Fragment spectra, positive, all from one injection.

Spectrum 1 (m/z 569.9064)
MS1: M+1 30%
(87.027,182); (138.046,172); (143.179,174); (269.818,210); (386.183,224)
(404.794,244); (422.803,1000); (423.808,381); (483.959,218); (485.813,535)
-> Reads as inorganic or metal-containing ion. Retention time: 3396 s. Energy setting: 30.

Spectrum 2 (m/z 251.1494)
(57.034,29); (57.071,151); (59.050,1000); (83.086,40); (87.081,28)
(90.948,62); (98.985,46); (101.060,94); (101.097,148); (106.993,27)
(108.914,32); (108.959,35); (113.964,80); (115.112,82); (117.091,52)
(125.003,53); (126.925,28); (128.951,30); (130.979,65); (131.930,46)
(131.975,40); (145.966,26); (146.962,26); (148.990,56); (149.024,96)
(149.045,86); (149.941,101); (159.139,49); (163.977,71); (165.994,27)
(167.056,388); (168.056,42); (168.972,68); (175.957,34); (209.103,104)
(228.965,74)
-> Unknown. The spectrum may be mixed. Retention time: 3392 s. Energy setting: 30.

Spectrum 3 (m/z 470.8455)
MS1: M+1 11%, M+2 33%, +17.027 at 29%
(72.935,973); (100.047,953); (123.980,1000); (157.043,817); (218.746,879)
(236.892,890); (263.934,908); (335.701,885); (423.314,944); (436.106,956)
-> Reads as inorganic or metal-containing ion. Retention time: 3370 s. Energy setting: 30.

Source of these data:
Organism listed for the study: Reticulitermes speratus
MS platform: Q Exactive
This injection: organism: Reticulitermes speratus; tissue: Queen food; isolate: QF_MT552
Accession: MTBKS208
